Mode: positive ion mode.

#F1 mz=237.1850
181.0861 [999]
95.0857 [739] "C7H11+"
135.0805 [646] "C9H11O+"
109.1013 [526] "C8H13+"
237.1851 [348] "precursor"
121.1013 [298] "C9H13+"
81.0701 [244] "C6H9+"
123.1169 [172] "C9H15+"
201.1638 [158] "C15H21+"
107.0856 [158] "C8H11+"
ID: Ion C15H25O2+, likely [M+H]+ of C15H24O2; structure open. Elutes at 205 s.
Possible structures for C15H24O2 [M+H]+ (probability): farnesoic acid, CC(C)=CCCC(C)=CCCC(C)=CC(=O)O, p=8%; Sanghuanglin, C=C1CCCC(C)(C)C1CCC(C)=CC(=O)O, p=5%; something else, p=87%

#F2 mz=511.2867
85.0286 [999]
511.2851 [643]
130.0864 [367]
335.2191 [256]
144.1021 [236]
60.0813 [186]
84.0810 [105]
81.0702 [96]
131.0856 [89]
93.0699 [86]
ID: Low-mass fragments fit 131.0856 C10H11+, 93.0699 C7H9+, 85.0286 C4H5O2+, 84.0810 C5H10N+, 81.0702 C6H9+, 60.0813 C3H10N+. Possible markers: 85.0286 (the acylcarnitine marker). Candidate ion formulas, none certain: C22H43N2O11+ (score 0.45, explains 100%). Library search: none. Elutes at 212 s.

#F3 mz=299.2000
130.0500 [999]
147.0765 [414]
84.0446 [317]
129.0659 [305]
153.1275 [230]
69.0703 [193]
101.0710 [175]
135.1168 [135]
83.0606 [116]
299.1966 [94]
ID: Ion formula C18H28NaO2+; adduct and structure open. This ion alone may not settle the call. Some main peaks are unassigned, so the spectrum may be mixed. Elutes at 214 s.

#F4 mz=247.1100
91.0544 [999] "C7H7+"
129.0659 [745] "C5H9N2O2+"
84.0446 [430] "C4H6NO+"
136.0758 [266] "C8H10NO+"
83.0858 [86] "C6H11+"
130.0501 [54] "C5H8NO3+"
124.0870 [53]
81.0701 [46] "C6H9+"
231.1415 [45]
187.1484 [44]
ID: Ion formula probably C10H19N2O3S+. This spectrum alone may not be enough to confirm it. Elutes at 220 s.
Possible structures for C10H18N2O3S [M+H]+ (probability): Methionylproline, CSCCC(N)C(=O)N1CCCC1C(=O)O, p=47%; something else, p=53%

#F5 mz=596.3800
138.0551 [999] "C7H8NO2+"
204.0869 [846] "C8H14NO5+"
126.0551 [542] "C6H8NO2+"
168.0657 [391] "C8H10NO3+"
186.0763 [366] "C8H12NO4+"
144.0656 [206] "C6H10NO3+"
84.0446 [111] "C4H6NO+"
295.1436 [88]
357.2791 [47] "C24H37O2+"
98.0602 [46] "C5H8NO+"
ID: Tentatively CC(=O)NC1C(OC2CC3C4CCC(C(C)CCC(=O)O)C4(C)CCC3C3(C)CCC(O)CC23)OC(CO)C(O)C1O or a related isomer (C32H53NO9, [M+H]+). Class: Steroids and steroid derivatives. Elutes at 222 s.
Possible structures for C32H53NO9 [M+H]+ (probability): CC(=O)NC1C(OC2CC3C4CCC(C(C)CCC(=O)O)C4(C)CCC3C3(C)CCC(O)CC23)OC(CO)C(O)C1O, p=11%; CC(=O)NC1C(OC2CCC3(C)C(C2)CC(O)C2C3CCC3(C)C(C(C)CCC(=O)O)CCC23)OC(CO)C(O)C1O, p=8%; CC(=O)NC1C(OC2CC3CC(O)CCC3(C)C3CCC4(C)C(C(C)CCC(=O)O)CCC4C23)OC(CO)C(O)C1O, p=5%; CC(=O)NC1C(OC2CCC3(C)C(CCC4C3CC(O)C3(C)C(C(C)CCC(=O)O)CCC43)C2)OC(CO)C(O)C1O, p=5%; CC(=O)NC1C(OC2CCC3(C)C(C2)C(O)CC2C4CCC(C(C)CCC(=O)O)C4(C)CCC23)OC(CO)C(O)C1O, p=4%; something else, p=67%

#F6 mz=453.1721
277.1413 [999] "C14H22NaO4+"
217.0322 [348] "C6H10NaO7+"
259.1310 [286] "C14H20NaO3+"
199.0215 [246] "C6H8NaO6+"
453.1714 [230] "precursor"
277.1766 [168] "C15H26NaO3+"
142.9385 [84]
237.1483 [83] "C14H21O3+"
225.1853 [83] "C14H25O2+"
95.0855 [68] "C7H11+"
ID: Ion C20H30NaO10+, likely [M+Na]+ of C20H30O10; structure open. A better scan would help confirm this. Elutes at 223 s.

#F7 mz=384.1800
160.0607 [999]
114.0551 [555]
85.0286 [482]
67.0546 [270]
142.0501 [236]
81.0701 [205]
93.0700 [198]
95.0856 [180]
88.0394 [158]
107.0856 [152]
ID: Candidate ion formulas, none certain: C22H26NO5+ (score 0.64, explains 88%). Assuming C22H26NO5+: peaks explained: 160.0607 C6H10NO4+, 142.0501 C6H8NO3+, 114.0551 C5H8NO2+, 107.0856 C8H11+, 95.0856 C7H11+, 93.0700 C7H9+, 88.0394 C3H6NO2+, 85.0286 C4H5O2+, 81.0701 C6H9+, 67.0546 C5H7+. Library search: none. Elutes at 215 s.

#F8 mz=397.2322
84.0810 [999] "C5H10N+"
129.1023 [579] "C6H13N2O+"
130.0863 [422] "C6H12NO2+"
379.2230 [253] "C20H31N2O5+"
209.1173 [186] "C12H17O3+"
165.1275 [120] "C11H17O+"
397.2325 [87] "precursor"
173.0923 [79] "C7H13N2O3+"
221.1538 [71] "C14H21O2+"
316.1905 [62] "C19H26NO3+"
ID: Ion C20H33N2O6+, likely [M+H]+ of C20H32N2O6; structure open. Elutes at 213 s.

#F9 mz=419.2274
207.1745 [999] "C14H23O+"
189.1639 [749] "C14H21+"
95.0856 [574] "C7H11+"
225.1852 [460] "C14H25O2+"
109.1013 [459] "C8H13+"
81.0701 [411] "C6H9+"
179.1796 [347] "C13H23+"
123.1169 [333] "C9H15+"
197.1901 [323] "C13H25O+"
97.1013 [282] "C7H13+"
ID: Ion C20H35O9+, likely [M+H]+ of C20H34O9; structure open. Elutes at 217 s.

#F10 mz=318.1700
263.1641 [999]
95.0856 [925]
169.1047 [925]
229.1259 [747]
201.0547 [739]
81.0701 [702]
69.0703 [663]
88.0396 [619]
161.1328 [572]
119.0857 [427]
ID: Low-mass fragments fit 161.1328 C12H17+, 119.0857 C9H11+, 95.0856 C7H11+, 88.0396 C3H6NO2+, 81.0701 C6H9+, 69.0703 C5H9+. Formula: undetermined. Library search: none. Elutes at 220 s.

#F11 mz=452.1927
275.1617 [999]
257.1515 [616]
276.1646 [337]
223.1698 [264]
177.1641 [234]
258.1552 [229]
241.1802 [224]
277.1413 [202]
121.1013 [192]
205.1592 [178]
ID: Low-mass fragments fit 121.1013 C9H13+. Formula: undetermined. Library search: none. Elutes at 210 s.

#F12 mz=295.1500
295.1512 [999] "precursor"
145.1013 [253] "C11H13+"
93.0700 [203] "C7H9+"
277.2159 [196]
109.1014 [174] "C8H13+"
121.1013 [159] "C9H13+"
79.0545 [154] "C6H7+"
133.1013 [132] "C10H13+"
81.0701 [132] "C6H9+"
95.0856 [130] "C7H11+"
ID: Ion formula probably C14H24NaO5+. This ion alone may not settle the call. Elutes at 219 s.

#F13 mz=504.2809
85.0286 [999] "C4H5O2+"
328.2482 [859] "C18H34NO4+"
504.2806 [202] "precursor"
269.1746 [168] "C15H25O4+"
60.0813 [121] "C3H10N+"
69.0703 [74] "C5H9+"
329.2510 [66]
83.0857 [58] "C6H11+"
149.1326 [55] "C11H17+"
167.1432 [52] "C11H19O+"
ID: Ion formula probably C24H42NO10+. A better scan would help confirm this. Elutes at 216 s.

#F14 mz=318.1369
162.0222 [999] "C5H8NO3S+"
122.0271 [854] "C3H8NO2S+"
164.0378 [430] "C5H10NO3S+"
130.0500 [428] "C5H8NO3+"
95.0857 [221] "C7H11+"
163.1484 [155] "C12H19+"
109.1013 [122] "C8H13+"
84.0446 [114] "C4H6NO+"
118.0322 [97] "C4H8NOS+"
93.0700 [95] "C7H9+"
ID: Ion formula probably C14H24NO5S+. Elutes at 214 s.

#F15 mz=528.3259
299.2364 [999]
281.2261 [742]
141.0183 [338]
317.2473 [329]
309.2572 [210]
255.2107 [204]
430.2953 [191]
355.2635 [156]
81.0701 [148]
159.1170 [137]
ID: Low-mass fragments fit 159.1170 C12H15+, 81.0701 C6H9+. Formula: undetermined. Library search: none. Elutes at 221 s.

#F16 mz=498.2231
333.1444 [999] "C17H21N2O5+"
148.0758 [981] "C9H10NO+"
273.1232 [510] "C15H17N2O3+"
129.0183 [507] "C5H5O4+"
185.0810 [411] "C9H13O4+"
157.0134 [346] "C6H5O5+"
120.0808 [142] "C8H10N+"
480.2142 [128] "C26H30N3O6+"
259.1539 [126] "C13H23O5+"
231.0867 [116] "C10H15O6+"
ID: Ion formula probably C26H32N3O7+. A better scan would help confirm this. Elutes at 215 s.

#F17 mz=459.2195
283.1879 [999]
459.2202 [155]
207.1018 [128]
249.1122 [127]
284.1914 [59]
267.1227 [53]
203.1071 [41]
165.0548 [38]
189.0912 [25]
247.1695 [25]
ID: Losses from the precursor: C6H8O6 to 283.1879. Candidate ion formulas, none certain: C17H35N2O12+ (score 0.41, explains 94%). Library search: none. Elutes at 217 s.

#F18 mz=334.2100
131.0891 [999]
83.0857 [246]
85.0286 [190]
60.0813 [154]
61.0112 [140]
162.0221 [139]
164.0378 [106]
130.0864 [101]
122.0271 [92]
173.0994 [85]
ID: Low-mass fragments fit 85.0286 C4H5O2+, 83.0857 C6H11+, 60.0813 C3H10N+. Possible markers: 85.0286 (the acylcarnitine marker). Formula: undetermined. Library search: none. Elutes at 214 s.

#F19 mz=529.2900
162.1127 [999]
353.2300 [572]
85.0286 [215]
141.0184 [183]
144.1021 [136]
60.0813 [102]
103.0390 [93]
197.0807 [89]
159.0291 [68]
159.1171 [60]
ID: Low-mass fragments fit 159.1171 C12H15+, 103.0390 C4H7O3+, 85.0286 C4H5O2+, 60.0813 C3H10N+. Possible markers: 85.0286 (the acylcarnitine marker). Candidate ion formulas, none certain: C29H41N2O7+ (score 0.16, explains 97%). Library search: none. Elutes at 208 s.

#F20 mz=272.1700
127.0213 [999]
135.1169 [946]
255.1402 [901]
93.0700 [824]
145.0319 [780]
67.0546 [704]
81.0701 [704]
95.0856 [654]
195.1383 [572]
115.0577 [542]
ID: Low-mass fragments fit 81.0701 C6H9+, 67.0546 C5H7+. Formula: undetermined. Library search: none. Elutes at 216 s.

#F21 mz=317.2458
162.0222 [999]
161.0600 [770] "C10H9O2+"
281.2262 [553] "C21H29+"
81.0701 [546] "C6H9+"
299.2361 [479] "C21H31O+"
317.2477 [352] "precursor"
85.0650 [320] "C5H9O+"
95.0857 [310] "C7H11+"
122.0272 [310]
163.1484 [301] "C12H19+"
ID: Ion C21H33O2+, likely [M+H]+ of C21H32O2; structure open. Elutes at 210 s.
Possible structures (probability): 5beta-pregnan-3,20-dione, CC(=O)C1CCC2C3CCC4CC(=O)CCC4(C)C3CCC12C as [M+H]+, p=36%; 5alpha-pregnan-3alpha,11beta-diol-20-one, CC(=O)C1CCC2C3CCC4CC(O)CCC4(C)C3C(O)CC12C as [M+H-H2O]+, p=5%; CC(=O)C1CCC2C3CC(O)C4CC(O)CCC4(C)C3CCC12C as [M+H-H2O]+, p=4%; something else, p=55%

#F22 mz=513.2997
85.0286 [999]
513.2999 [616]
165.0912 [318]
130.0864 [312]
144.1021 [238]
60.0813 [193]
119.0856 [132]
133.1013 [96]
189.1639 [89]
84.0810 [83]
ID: Low-mass fragments fit 133.1013 C10H13+, 119.0856 C9H11+, 85.0286 C4H5O2+, 84.0810 C5H10N+, 60.0813 C3H10N+. Possible markers: 85.0286 (the acylcarnitine marker). Candidate ion formulas, none certain: C26H45N2O6S+ (score 0.41, explains 100%). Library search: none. Elutes at 224 s.

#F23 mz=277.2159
231.1381 [999]
259.1328 [725]
277.2158 [556] "precursor"
93.0700 [375] "C7H9+"
241.1226 [355]
165.0912 [334] "C10H13O2+"
189.0912 [270]
121.1012 [252] "C9H13+"
215.1069 [244]
217.1224 [237]
ID: Ion formula C18H29O2+; adduct and structure open. Elutes at 213 s.

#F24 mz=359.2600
81.0701 [999] "C6H9+"
95.0856 [935] "C7H11+"
137.1325 [932] "C10H17+"
155.1431 [539] "C10H19O+"
359.2623 [383] "precursor"
60.0812 [304]
85.0285 [268] "C4H5O2+"
67.0546 [186] "C5H7+"
138.1358 [168]
96.0889 [110]
ID: Ion formula probably C23H35O3+. This spectrum alone may not be enough to confirm it. Elutes at 224 s.

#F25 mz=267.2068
267.2067 [999] "precursor"
204.1749 [455] "C14H22N+"
84.0810 [403] "C5H10N+"
138.1278 [282] "C9H16N+"
222.1855 [185] "C14H24NO+"
130.0864 [152] "C6H12NO2+"
130.0500 [92]
207.1019 [74]
165.0548 [43]
221.1024 [42]
ID: [M+H]+ of C15H26N2O2; best candidate, uncertain: 2-amino-6-(2-pentylpyrrol-1-yl)hexanoic acid, CCCCCc1cccn1CCCCC(N)C(=O)O. Class: Carboxylic acids and derivatives. Elutes at 216 s.
Possible structures for C15H26N2O2 [M+H]+ (probability): 2-amino-6-(2-pentylpyrrol-1-yl)hexanoic acid, CCCCCc1cccn1CCCCC(N)C(=O)O, p=60%; CCCC=CCC=CC=NCCCCC(N)C(=O)O (in silico), p=3%; something else, p=37%

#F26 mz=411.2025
109.1013 [999] "C8H13+"
135.1169 [889] "C10H15+"
93.0700 [859] "C7H9+"
107.0857 [726] "C8H11+"
189.1639 [659] "C14H21+"
133.1013 [341] "C10H13+"
95.0857 [330] "C7H11+"
147.1170 [262] "C11H15+"
235.1310 [251]
119.0857 [228] "C9H11+"
ID: Ion formula probably C21H31O8+. Elutes at 212 s.

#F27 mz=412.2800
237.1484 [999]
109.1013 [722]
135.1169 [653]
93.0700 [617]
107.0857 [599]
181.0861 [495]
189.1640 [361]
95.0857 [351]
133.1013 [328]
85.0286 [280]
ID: Low-mass fragments fit 135.1169 C10H15+, 133.1013 C10H13+, 109.1013 C8H13+, 107.0857 C8H11+, 95.0857 C7H11+, 93.0700 C7H9+, 85.0286 C4H5O2+. Candidate ion formulas, none certain: C21H38N3O5+ (score 0.32, explains 96%). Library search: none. Elutes at 210 s.

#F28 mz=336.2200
85.0286 [999] "C4H5O2+"
336.2170 [432] "precursor"
147.1169 [224] "C11H15+"
197.0809 [140] "C10H13O4+"
277.1432 [99] "C16H21O4+"
60.0813 [88] "C3H10N+"
175.1120 [79] "C12H15O+"
133.1013 [72] "C10H13+"
105.0700 [72] "C8H9+"
157.0498 [51] "C7H9O4+"
ID: Ion formula probably C19H30NO4+. Elutes at 206 s.

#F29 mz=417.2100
177.1640 [999] "C13H21+"
223.1697 [985] "C14H23O2+"
121.1013 [848] "C9H13+"
205.1591 [586] "C14H21O+"
95.0857 [581] "C7H11+"
187.1485 [551] "C14H19+"
93.0701 [518] "C7H9+"
163.1483 [403] "C12H19+"
81.0702 [403] "C6H9+"
107.0857 [376] "C8H11+"
ID: Ion formula probably C20H33O9+. Elutes at 224 s.

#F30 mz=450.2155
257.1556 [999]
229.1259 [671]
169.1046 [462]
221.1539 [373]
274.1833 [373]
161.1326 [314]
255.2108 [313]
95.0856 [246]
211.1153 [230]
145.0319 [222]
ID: Losses from the precursor: C6H8O6 to 274.1833. Low-mass fragments fit 161.1326 C12H17+, 95.0856 C7H11+. Formula: undetermined. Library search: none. Elutes at 215 s.

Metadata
Organism: Homo sapiens
Mass spectrometer: Q Exactive
Preparation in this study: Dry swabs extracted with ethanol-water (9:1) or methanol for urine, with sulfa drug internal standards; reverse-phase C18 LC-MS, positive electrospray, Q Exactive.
Run details: material: urine; clinical group: healthy; extract: methanol; method: C18 positive ESI, Q Exactive
Project: Amerindians UrbanizationGradient
